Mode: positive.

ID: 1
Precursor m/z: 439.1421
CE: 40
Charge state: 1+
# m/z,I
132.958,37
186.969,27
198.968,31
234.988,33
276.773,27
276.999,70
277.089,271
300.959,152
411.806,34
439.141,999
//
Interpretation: Ion formula probably C15H28NaO13+. Retention 1.9 min.

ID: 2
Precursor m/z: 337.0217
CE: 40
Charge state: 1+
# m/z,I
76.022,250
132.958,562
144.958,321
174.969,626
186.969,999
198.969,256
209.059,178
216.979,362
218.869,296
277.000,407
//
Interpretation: Reads as inorganic or metal-containing ion. Retention 1.9 min.

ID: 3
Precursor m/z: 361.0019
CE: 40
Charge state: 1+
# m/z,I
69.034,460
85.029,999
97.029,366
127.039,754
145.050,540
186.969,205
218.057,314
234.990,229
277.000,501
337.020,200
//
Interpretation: Fragments with one fitting formula: 97.029 C5H5O2+, 85.029 C4H5O2+, 69.034 C4H5O+. No confident formula. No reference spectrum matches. The spectrum may be mixed. Retention 1.9 min.

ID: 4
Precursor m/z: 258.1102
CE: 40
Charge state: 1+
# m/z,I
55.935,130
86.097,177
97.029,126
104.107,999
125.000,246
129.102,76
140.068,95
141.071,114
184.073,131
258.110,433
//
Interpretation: Fragments with one fitting formula: 104.107 C5H14NO+, 97.029 C5H5O2+, 86.097 C5H12N+. Often a marker: 104.107 (choline); isomers are possible. Formula candidates: C8H21NO6P+ (59% of fragment height). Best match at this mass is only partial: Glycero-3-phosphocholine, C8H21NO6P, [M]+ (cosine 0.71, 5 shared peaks). Retention 1.9 min.

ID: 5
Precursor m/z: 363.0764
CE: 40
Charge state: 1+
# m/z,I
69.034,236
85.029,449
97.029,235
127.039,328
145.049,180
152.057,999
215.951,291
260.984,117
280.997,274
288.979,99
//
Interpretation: Fragments with one fitting formula: 97.029 C5H5O2+, 85.029 C4H5O2+, 69.034 C4H5O+. No confident formula. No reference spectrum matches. The spectrum may be mixed. Retention 1.9 min.

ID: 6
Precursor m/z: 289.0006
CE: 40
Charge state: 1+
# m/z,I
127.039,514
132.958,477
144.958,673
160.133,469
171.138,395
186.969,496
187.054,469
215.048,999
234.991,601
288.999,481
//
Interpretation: No confident formula. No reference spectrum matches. The spectrum may be mixed. Retention 1.9 min.

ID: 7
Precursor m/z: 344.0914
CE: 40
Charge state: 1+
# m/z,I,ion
85.029,184,C4H5O2+
127.039,120,C6H7O3+
136.075,78,C8H10NO+
153.066,78,C7H9N2O2+
182.082,104,C9H12NO3+
197.038,146,C8H9N2O2S+
241.064,92,C10H13N2O3S+
269.059,106,C11H13N2O4S+ loss of C2H5NO2
326.080,210,C13H16N3O5S+ loss of H2O
344.091,999,C13H18N3O6S+ precursor
//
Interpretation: Ion formula probably C13H18N3O6S+. This scan alone may not settle the call. Retention 1.9 min.

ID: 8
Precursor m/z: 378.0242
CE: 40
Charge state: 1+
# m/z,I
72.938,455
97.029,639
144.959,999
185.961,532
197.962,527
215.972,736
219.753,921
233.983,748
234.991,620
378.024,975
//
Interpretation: Reads as inorganic or metal-containing ion. Retention 1.9 min.

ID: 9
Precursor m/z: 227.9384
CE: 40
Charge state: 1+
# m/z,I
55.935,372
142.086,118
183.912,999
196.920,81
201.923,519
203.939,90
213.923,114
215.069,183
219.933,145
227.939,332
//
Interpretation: Reads as inorganic or metal-containing ion. Retention 1.9 min.

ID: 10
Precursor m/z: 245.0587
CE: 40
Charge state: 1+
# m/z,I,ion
55.935,53,
80.050,93,C5H6N+
113.035,143,C4H5N2O2+
114.037,142,C5H8NS+
142.032,999,C6H8NOS+
170.027,294,C7H8NO2S+ loss of C2H5NO2
183.912,80,
199.054,64,C8H11N2O2S+ loss of CH2O2
227.938,61,
245.059,247,C9H13N2O4S+ precursor
//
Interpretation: Ion formula probably C9H13N2O4S+. Class: Carboxylic acids and derivatives. Possibly formed in the source. The spectrum may be mixed. Retention 1.9 min.

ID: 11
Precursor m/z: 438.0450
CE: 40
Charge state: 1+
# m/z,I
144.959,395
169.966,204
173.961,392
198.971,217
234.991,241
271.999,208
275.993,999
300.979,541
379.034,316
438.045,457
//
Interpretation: Reads as inorganic or metal-containing ion. This scan alone may not settle the call. Retention 1.9 min.

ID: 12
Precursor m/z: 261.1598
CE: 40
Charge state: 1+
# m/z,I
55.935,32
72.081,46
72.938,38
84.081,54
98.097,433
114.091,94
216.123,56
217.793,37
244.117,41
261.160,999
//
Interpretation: Fragments with one fitting formula: 98.097 C6H12N+, 84.081 C5H10N+, 72.081 C4H10N+. Formula candidates: C15H21N2O2+ (46% of fragment height). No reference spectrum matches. Retention 1.9 min.

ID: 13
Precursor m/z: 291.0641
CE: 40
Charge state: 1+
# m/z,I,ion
86.990,123,C3H3OS+
116.017,679,C4H6NOS+
130.050,186,C5H8NO3+
142.032,452,C6H8NOS+
144.011,147,C5H6NO2S+
162.022,159,C5H8NO3S+
175.119,171,
245.059,511,C9H13N2O4S+ loss of CH2O2
273.054,138,C10H13N2O5S+ loss of H2O
291.065,999,C10H15N2O6S+ precursor
//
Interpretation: Ion formula probably C10H15N2O6S+. The spectrum may be mixed. Retention 1.9 min.
Possible structures for C10H16N2O7S [M+H-H2O]+ (probability): O=C(O)CCC(NC(CS)C(=O)NCC(=O)O)C(=O)O (in silico): 0.18 | none of these: 0.82

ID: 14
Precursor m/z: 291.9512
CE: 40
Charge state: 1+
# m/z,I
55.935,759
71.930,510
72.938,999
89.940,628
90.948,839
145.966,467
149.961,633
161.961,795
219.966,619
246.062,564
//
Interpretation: Reads as inorganic or metal-containing ion. Retention 1.9 min.

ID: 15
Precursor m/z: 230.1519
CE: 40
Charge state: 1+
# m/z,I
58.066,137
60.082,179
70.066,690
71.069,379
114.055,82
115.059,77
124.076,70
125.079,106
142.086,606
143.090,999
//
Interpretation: Fragments with one fitting formula: 114.055 C5H8NO2+, 70.066 C4H8N+, 60.082 C3H10N+, 58.066 C3H8N+. Often a marker: 70.066 (proline immonium); isomers are possible. No confident formula. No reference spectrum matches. The spectrum may be mixed. Retention 1.9 min.

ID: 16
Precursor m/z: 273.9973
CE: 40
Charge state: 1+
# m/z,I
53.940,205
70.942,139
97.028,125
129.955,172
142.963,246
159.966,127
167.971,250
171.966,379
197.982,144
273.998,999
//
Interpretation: Reads as inorganic or metal-containing ion. Retention 1.9 min.

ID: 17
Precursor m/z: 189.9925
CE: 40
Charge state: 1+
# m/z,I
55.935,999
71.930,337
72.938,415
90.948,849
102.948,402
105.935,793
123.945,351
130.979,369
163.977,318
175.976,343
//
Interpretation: Reads as inorganic or metal-containing ion. Retention 1.9 min.

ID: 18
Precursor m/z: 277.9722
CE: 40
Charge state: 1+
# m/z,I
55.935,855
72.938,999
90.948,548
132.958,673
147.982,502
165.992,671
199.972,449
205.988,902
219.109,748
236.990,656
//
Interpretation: Reads as inorganic or metal-containing ion. Retention 1.9 min.

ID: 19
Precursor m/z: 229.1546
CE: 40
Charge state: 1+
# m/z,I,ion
58.066,23,C3H8N+
60.082,34,C3H10N+ protonated trimethylamine
70.066,162,C4H8N+ pyrrolinium (proline/pyrrolidine immonium)
114.055,25,C5H8NO2+
114.092,12,C6H12NO+
124.076,23,C7H10NO+
142.086,242,C7H12NO2+ loss of C4H9NO
170.081,12,C8H12NO3+ loss of C3H9N
216.188,12,
229.154,999,C11H21N2O3+ precursor
//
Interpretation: Likely Tmap, CC(C(=O)N1CCCC1C(=O)[O-])[N+](C)(C)C (C11H21N2O3, [M]+). Retention 1.9 min.
Possible structures for C11H20N2O3 [M]+ (probability): Tmap, CC(C(=O)N1CCCC1C(=O)[O-])[N+](C)(C)C: 0.70 | none of these: 0.30

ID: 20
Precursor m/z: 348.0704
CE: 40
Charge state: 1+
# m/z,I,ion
97.029,79,C5H5O2+
136.062,999,
348.069,113,C10H15N5O7P+ precursor
//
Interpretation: Likely adenosine 5'-monophosphate, Nc1ncnc2c1ncn2C1OC(COP(=O)(O)O)C(O)C1O (C10H14N5O7P, [M+H]+). Class: Purine nucleotides. Retention 1.9 min.
Possible structures for C10H14N5O7P [M+H]+ (probability): adenosine 5'-monophosphate, Nc1ncnc2c1ncn2C1OC(COP(=O)(O)O)C(O)C1O: 0.79 | 2'-Adenylic acid, Nc1ncnc2c1ncn2C1OC(CO)C(O)C1OP(=O)(O)O: 0.05 | 3'-AMP, Nc1ncnc2c1ncn2C1OC(CO)C(OP(=O)(O)O)C1O: 0.04 | 7-(5-O-phosphono-ribofuranosyl)-7H-purin-2-amine, N=c1nc2ncn(C3OC(COP(=O)(O)O)C(O)C3O)c2c[nH]1: 0.03 | none of these: 0.09

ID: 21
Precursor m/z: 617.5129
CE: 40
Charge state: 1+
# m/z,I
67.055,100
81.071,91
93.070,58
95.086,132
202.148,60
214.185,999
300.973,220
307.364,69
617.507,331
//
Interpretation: Ion formula probably C39H69O5+. Some main peaks are unassigned, so the spectrum may be mixed. Retention 1.9 min.

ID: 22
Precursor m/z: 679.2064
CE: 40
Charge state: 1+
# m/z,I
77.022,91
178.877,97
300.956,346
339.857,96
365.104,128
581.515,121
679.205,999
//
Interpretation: Ion formula probably C26H40NaO19+. This ion alone may not settle the call. Retention 1.9 min.

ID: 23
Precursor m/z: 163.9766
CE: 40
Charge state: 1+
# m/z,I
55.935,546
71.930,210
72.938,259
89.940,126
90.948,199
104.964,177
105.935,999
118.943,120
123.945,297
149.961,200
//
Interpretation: Reads as inorganic or metal-containing ion. Retention 1.9 min.

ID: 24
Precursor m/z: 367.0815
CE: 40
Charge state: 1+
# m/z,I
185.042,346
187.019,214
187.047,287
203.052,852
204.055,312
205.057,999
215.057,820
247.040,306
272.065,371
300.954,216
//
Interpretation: No confident formula. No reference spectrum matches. The spectrum may be mixed. Retention 1.9 min.

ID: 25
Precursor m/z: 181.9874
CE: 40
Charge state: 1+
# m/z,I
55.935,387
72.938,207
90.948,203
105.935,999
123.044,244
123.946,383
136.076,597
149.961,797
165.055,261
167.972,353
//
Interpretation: Reads as inorganic or metal-containing ion. Retention 1.9 min.

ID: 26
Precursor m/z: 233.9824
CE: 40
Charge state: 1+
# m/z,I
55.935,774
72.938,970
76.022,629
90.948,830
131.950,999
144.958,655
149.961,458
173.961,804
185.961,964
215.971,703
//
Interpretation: Reads as inorganic or metal-containing ion. Retention 1.9 min.

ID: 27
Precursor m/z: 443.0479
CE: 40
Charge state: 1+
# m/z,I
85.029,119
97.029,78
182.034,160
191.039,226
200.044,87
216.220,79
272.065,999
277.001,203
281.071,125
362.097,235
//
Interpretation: Fragments with one fitting formula: 97.029 C5H5O2+, 85.029 C4H5O2+. No confident formula. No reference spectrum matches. The spectrum may be mixed. Retention 1.9 min.

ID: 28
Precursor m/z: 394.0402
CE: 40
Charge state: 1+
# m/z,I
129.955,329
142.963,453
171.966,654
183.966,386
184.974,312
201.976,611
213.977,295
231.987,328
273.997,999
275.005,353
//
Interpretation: Reads as inorganic or metal-containing ion. Retention 1.9 min.

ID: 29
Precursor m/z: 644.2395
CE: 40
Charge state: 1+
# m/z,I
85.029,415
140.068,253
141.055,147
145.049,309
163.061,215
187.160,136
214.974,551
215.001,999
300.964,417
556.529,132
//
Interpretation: Ion formula probably C25H42NO18+. This scan alone may not settle the call. Some main peaks are unassigned, so the spectrum may be mixed. Retention 1.9 min.

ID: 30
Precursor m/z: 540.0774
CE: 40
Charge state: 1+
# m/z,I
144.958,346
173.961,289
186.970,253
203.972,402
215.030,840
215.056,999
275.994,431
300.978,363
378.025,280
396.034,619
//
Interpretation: Reads as inorganic or metal-containing ion. This scan alone may not settle the call. Retention 1.9 min.

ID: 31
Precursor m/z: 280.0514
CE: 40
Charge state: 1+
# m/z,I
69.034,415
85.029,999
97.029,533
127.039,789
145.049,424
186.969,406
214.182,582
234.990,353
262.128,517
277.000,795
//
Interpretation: Fragments with one fitting formula: 69.034 C4H5O+. No confident formula. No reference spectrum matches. The spectrum may be mixed. Retention 1.9 min.

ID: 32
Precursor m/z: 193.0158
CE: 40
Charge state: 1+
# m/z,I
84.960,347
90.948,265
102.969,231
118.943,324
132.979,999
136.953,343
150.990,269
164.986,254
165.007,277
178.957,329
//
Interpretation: Reads as inorganic or metal-containing ion. The spectrum may be mixed. Retention 1.9 min.

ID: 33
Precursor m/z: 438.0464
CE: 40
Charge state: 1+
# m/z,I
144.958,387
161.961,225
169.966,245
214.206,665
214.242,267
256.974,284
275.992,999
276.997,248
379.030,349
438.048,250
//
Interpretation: Reads as inorganic or metal-containing ion. Retention 1.9 min.

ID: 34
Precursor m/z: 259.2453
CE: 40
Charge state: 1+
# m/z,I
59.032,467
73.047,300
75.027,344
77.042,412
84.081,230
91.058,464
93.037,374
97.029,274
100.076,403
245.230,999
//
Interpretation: No confident formula. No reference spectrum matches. The spectrum may be mixed. Retention 1.9 min.

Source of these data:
Source: Triticum aestivum
Acquired on: Thermo Q Exactive HF-X Orbitrap
Sample metadata: strain: Zhengmai 7698; method: positive polarity, C18; material: grain; extract: 80% methanol; cultivar: ZM7698; chromatography: Reversed phase; Thermo Hypersil GOLD C18 (100 x 2.1mm, 1.9um)
Title: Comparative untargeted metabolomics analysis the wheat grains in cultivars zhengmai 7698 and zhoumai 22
